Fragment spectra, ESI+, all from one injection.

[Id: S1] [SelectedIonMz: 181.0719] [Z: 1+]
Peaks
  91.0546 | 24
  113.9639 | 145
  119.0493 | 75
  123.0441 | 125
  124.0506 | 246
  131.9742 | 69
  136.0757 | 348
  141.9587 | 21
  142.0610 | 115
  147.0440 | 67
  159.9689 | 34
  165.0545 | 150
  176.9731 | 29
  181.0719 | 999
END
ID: Likely formula C7H8N4O2 ([M+H]+, ion C7H9N4O2+). Estimated probability 0.82. Eluted at 0.9 min.
Possible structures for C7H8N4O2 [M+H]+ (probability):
  0.36 Theophylline, Cn1c(=O)c2[nH]cnc2n(C)c1=O
  0.12 Paraxanthine, Cn1c(O)nc2ncn(C)c2c1=O
  0.52 other
Assigned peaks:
  181.0719 = C7H9N4O2+ precursor
  165.0545 = C7H7N3O2+•
  147.0440 = C7H5N3O+•
  142.0610 = C5H8N3O2+
  136.0757 = C6H8N4+•
  124.0506 = C5H6N3O+

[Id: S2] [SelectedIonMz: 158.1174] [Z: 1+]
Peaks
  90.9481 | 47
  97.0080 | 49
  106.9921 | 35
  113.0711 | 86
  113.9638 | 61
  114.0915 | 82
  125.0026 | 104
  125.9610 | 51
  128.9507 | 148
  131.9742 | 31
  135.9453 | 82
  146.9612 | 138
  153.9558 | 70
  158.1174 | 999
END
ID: Best ion formula, uncertain: C8H16NO2+. This scan alone may not settle the call. Eluted at 0.9 min.

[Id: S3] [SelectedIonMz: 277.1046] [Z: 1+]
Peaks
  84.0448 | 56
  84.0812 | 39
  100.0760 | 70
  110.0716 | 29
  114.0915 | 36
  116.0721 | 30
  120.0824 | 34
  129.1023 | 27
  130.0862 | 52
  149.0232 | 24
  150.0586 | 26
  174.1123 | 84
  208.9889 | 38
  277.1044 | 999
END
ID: By mass alone: 100.0760 C5H10NO+, 84.0812 C5H10N+, 84.0448 C4H6NO+. Possible markers: 84.0812 (lysine or pipecolate immonium), 84.0448 (glutamate or glutamine fragment). Eluted at 0.9 min.

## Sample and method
Source: Homo sapiens
Mass spectrometer: Q Exactive
Preparation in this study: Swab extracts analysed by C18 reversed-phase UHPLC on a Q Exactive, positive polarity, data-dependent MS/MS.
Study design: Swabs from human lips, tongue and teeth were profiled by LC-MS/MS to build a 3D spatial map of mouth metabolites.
Material: mouth swab
Method: C18 RP-UHPLC, Q Exactive, positive mode
Project: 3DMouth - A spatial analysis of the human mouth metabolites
Keywords: Human, Swab, Mouth, Teeth
Accession: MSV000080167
